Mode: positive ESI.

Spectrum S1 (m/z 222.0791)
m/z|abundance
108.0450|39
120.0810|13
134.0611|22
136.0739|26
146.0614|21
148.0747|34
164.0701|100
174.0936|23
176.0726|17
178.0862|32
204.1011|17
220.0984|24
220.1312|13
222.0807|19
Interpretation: Neutral losses: CH2O2 to 176.0726. By mass alone: 120.0810 C8H10N+. No formula scored well. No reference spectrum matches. Eluted at 0.5 min.

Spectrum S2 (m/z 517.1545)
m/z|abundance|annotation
135.0385|4|
145.0279|9|C9H5O2+
163.0385|100|
164.0428|10|
167.0810|13|
256.0935|4|
260.0506|4|
265.0686|3|
273.1210|7|
283.0644|4|
514.1741|3|
Interpretation: [M+H]+ of C22H28O14; a weak lead is O=C(C=Cc1ccc(OC2OC(CO)C(O)C(O)C2O)c(O)c1)OC1CC(O)(C(=O)O)CC(O)C1O or something close to it. Confidence 0.52. Eluted at 1.0 min.
Candidates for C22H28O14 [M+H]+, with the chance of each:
  O=C(C=Cc1ccc(OC2OC(CO)C(O)C(O)C2O)c(O)c1)OC1CC(O)(C(=O)O)CC(O)C1O: 14%
  4-O-(4-O-glucopyranosylcaffeoyl)quinic acid, O=C(C=Cc1ccc(OC2OC(CO)C(O)C(O)C2O)c(O)c1)OC1C(O)CC(O)(C(=O)O)CC1O: 6%
  something else: 80%

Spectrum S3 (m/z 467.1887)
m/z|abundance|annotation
163.0387|27|
231.0670|7|
287.1238|5|C15H20NaO4+ (loss of C6H12O6)
449.1779|9|C21H30NaO9+ (loss of H2O)
467.1895|100|C21H32NaO10+ (precursor)
Interpretation: Ion formula probably C21H32NaO10+. Confidence 0.77. Eluted at 1.8 min.

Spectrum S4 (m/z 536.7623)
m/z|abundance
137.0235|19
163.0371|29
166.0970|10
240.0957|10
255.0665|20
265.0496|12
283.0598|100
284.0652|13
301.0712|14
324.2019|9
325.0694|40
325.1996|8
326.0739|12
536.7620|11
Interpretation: No formula scored well. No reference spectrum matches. Eluted at 2.9 min.

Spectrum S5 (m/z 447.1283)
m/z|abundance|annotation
95.0523|4|
163.0376|11|
226.0864|6|
227.0687|7|C14H11O3+
228.0663|7|
254.0836|6|
255.0643|100|C15H11O4+ (loss of C7H12O6)
256.0721|11|C15H12O4+•
257.0802|13|C15H13O4+ (loss of C7H10O6)
271.0583|10|C15H11O5+ (loss of C7H12O5)
272.0919|5|
273.0767|10|C15H13O5+ (loss of C7H10O5)
445.1747|7|
447.1274|6|C22H23O10+ (precursor)
Interpretation: Ion formula probably C22H23O10+. Confidence 0.73. Eluted at 4.0 min.

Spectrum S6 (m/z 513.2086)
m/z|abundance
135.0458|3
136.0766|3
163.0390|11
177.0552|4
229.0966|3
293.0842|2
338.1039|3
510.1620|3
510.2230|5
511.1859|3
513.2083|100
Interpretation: Ion formula probably C26H34NaO9+. This scan alone may not settle the call. Eluted at 4.4 min.

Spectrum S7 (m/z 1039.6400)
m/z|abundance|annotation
310.2130|31|C16H28N3O3+
409.2821|20|
492.3202|31|
510.3287|27|
581.3661|23|
591.3866|21|
609.3952|27|
680.4324|48|
681.4432|22|
694.4457|16|
793.5160|33|
794.5193|26|
906.6042|21|
1039.6406|100|C49H87N10O14+ (precursor)
Interpretation: Ion formula probably C49H87N10O14+. Confidence 0.65. Eluted at 4.7 min.

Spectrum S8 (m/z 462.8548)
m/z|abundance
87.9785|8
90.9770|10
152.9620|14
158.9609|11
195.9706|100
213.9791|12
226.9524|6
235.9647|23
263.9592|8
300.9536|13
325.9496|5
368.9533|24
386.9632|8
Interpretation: Likely inorganic or metal-containing ion. Confidence 0.80. Eluted at 12.9 min.

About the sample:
Organism or sample type: Coffea arabica
Mass spectrometer: maXis
Preparation in this study: Solid coffee extracted in ethanol-water 19:1, brewed coffee in ethanol-water 9:1 (FoodOmics protocol); sulfadimethoxine internal standard; C18 reverse-phase UHPLC, Bruker maXis Impact HD, ESI positive, MS/MS.
Study design: Coffee products (ground, whole-bean and brewed) were profiled by untargeted LC-MS/MS as part of a food metabolomics class project. The design compares solid coffee extracts with brewed liquid coffee extracts across commercial products.
This injection: latitude and longitude as deposited: 32.87 N, 117.23 W; material: brewed liquid coffee; method: C18 reverse phase UHPLC, maXis Impact HD, ESI positive; coffee form: ground; extract: ethanol-water (9:1)
Dataset: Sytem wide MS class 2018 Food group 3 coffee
